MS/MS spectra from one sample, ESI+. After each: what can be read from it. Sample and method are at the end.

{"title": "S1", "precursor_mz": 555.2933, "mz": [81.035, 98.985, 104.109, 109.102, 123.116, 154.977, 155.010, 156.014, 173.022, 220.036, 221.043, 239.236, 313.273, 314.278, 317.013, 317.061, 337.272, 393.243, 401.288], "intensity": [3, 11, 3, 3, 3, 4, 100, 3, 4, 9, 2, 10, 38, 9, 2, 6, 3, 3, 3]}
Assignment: Likely the lipid LPI 16:0 (C25H49O12P, [M+H-H2O]+). This scan alone may not settle the call. Retention 6.8 min.

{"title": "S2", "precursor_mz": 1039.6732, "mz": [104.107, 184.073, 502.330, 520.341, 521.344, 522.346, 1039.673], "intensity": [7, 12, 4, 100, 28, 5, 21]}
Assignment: Best ion formula, uncertain: C52H101N2O14P2+. Much of the strong signal is not assigned to this ion. Retention 6.8 min.

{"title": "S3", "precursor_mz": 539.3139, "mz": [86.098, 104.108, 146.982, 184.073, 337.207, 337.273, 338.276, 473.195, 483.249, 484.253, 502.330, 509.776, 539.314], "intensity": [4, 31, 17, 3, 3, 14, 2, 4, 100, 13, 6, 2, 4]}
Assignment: Best ion formula, uncertain: C29H48O7P+. This ion alone may not settle the call. Retention 6.8 min.

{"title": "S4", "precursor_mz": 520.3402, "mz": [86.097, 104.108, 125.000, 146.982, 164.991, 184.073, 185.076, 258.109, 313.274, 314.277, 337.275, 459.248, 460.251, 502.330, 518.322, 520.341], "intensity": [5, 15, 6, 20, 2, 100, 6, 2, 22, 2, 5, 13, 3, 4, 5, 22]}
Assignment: A weak lead: LPC 18:2, C26H50NO7P, [M+H]+. Retention 6.9 min.

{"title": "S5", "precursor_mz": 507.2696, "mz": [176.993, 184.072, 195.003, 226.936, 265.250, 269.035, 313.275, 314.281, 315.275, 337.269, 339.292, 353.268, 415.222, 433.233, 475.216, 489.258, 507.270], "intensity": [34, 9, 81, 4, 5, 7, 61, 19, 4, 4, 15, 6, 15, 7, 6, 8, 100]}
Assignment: Likely the lipid LPG 16:0 (C22H45O9P, [M+Na]+). Retention 7.2 min.

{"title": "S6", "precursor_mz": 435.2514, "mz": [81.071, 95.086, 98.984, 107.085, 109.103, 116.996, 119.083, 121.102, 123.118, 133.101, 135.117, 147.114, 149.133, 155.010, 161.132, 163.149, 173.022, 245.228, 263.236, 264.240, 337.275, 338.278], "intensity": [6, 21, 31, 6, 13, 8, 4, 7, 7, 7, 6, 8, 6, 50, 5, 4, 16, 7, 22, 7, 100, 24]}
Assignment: Losses from the precursor: H3PO4 to 337.275. A weak lead: LPA 18:2, C21H39O7P, [M+H]+. Retention 7.2 min.

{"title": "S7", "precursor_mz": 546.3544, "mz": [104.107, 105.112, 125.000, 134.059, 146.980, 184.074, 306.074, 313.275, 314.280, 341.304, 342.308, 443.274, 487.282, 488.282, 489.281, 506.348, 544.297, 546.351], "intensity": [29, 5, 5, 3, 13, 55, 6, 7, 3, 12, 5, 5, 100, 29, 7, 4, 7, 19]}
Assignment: Losses from the precursor: C3H9N to 487.282. A weak lead: LPC 18:0, C26H54NO7P, [M+Na]+. Retention 7.7 min.

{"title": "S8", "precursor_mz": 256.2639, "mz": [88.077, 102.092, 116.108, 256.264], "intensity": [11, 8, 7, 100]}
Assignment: Likely Palmitamide, CCCCCCCCCCCCCCCC(N)=O or a close isomer (C16H33NO, [M+H]+). Likely class: Fatty Acyls. Retention 8.3 min.
Candidates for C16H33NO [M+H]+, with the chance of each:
- Palmitamide, CCCCCCCCCCCCCCCC(N)=O (77%)
- other (23%)

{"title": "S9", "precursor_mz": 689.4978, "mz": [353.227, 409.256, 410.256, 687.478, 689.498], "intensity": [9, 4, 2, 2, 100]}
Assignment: Best ion formula, uncertain: C39H70NaO8+. Retention 9.2 min.

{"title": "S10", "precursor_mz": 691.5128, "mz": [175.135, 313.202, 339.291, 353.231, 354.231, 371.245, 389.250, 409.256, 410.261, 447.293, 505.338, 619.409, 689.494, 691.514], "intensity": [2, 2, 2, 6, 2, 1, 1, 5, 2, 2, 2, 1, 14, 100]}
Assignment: Best ion formula, uncertain: C39H72NaO8+. Retention 9.5 min.

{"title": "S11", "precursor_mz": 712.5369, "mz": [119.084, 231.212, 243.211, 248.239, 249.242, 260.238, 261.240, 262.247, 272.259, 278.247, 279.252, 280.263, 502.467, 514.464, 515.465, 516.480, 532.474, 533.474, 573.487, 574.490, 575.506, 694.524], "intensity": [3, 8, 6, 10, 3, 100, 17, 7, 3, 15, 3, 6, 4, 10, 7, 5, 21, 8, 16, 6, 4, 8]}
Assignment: Losses from the precursor: C6H12O6 to 532.474. A weak lead: HexCer 34:3;O3, C40H73NO9, [M+H]+. Retention 9.6 min.

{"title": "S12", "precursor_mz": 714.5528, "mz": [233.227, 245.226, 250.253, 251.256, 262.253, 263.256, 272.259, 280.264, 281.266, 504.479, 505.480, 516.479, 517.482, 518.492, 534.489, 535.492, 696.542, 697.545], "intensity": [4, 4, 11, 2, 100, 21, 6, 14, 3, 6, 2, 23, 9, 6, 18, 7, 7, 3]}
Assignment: Losses from the precursor: C6H12O6 to 534.489. A weak lead: HexCer 34:2;O3, C40H75NO9, [M+H]+. Retention 9.9 min.

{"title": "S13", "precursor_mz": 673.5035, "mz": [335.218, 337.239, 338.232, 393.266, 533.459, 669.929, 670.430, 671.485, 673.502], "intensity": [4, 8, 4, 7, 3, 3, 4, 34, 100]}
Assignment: Best ion formula, uncertain: C39H70NaO7+. Retention 10.1 min.

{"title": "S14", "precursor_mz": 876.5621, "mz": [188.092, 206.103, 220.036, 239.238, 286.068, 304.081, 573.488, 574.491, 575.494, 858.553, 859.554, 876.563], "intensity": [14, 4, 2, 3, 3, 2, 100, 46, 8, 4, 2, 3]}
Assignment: Best ion formula, uncertain: C45H83NO13P+. This ion alone may not settle the call. Retention 10.1 min.

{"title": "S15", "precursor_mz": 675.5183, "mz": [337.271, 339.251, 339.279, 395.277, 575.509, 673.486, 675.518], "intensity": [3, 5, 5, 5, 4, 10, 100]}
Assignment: Best ion formula, uncertain: C39H72NaO7+. This scan alone may not settle the call. Retention 10.3 min.

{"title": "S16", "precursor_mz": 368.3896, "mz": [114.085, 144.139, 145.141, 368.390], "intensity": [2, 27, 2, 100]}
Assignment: Ion formula C24H50NO+; adduct and structure open. Retention 10.3 min.
Candidates, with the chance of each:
- cethexonium, CCCCCCCCCCCCCCCC[N+](C)(C)C1CCCCC1O as [M]+ (30%)
- N-hexadecyloctanamide, CCCCCCCCCCCCCCCCNC(=O)CCCCCCC as [M+H]+ (3%)
- other (67%)

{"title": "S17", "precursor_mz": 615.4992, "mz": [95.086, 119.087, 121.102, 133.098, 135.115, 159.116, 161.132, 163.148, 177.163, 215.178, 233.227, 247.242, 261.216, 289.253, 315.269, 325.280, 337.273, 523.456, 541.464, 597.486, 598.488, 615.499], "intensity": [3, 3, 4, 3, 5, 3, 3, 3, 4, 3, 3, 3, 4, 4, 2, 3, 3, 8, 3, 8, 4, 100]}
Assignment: Ion formula C39H67O5+; adduct and structure open. Retention 10.4 min.

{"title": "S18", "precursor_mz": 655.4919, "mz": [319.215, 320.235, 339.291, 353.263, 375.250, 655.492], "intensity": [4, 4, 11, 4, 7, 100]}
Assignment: Best ion formula, uncertain: C39H68NaO6+. Retention 10.5 min.

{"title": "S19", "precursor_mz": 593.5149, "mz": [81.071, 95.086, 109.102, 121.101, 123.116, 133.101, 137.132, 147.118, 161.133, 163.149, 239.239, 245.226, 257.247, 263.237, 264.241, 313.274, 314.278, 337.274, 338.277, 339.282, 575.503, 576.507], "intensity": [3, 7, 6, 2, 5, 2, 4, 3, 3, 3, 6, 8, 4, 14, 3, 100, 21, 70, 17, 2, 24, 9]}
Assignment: Best ion formula, uncertain: C37H69O5+. Retention 10.6 min.

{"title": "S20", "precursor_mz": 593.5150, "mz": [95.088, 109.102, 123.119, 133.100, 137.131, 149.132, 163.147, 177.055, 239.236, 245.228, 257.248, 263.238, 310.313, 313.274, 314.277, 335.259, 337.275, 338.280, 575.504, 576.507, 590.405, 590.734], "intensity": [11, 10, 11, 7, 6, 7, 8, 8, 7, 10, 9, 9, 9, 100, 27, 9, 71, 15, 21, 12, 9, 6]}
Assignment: Losses from the precursor: H2O to 575.504. Best ion formula, uncertain: C37H69O5+. Retention 10.7 min.

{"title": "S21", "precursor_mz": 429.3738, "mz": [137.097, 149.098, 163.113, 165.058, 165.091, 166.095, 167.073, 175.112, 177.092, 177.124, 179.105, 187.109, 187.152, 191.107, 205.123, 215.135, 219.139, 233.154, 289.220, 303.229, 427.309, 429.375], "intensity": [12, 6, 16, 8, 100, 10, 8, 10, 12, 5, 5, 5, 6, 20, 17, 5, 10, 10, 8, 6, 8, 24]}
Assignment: Ion formula C29H49O2+; adduct and structure open. Likely class: Prenol lipids. This scan alone may not settle the call. Retention 10.7 min.
Candidates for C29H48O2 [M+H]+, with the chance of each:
- C=C(C)CCCC(C)CCCC(C)CCCC1(C)CCc2c(C)c(O)c(C)c(C)c2O1 (30%)
- C=C(C)C(CCC(C)CCCC(C)C)CCC1(C)CCc2c(C)c(O)c(C)c(C)c2O1 (3%)
- other (67%)

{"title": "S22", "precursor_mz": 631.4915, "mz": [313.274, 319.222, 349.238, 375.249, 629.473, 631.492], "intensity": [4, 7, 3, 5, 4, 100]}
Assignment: Ion formula C37H68NaO6+; adduct and structure open. Retention 10.8 min.

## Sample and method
Source given for the study: food metagenome
Acquired on: maXis
Material: food
Extract: ethanol-water
Method: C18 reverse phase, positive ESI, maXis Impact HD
Title: GFOP - Food - Plate1-26;28
MassIVE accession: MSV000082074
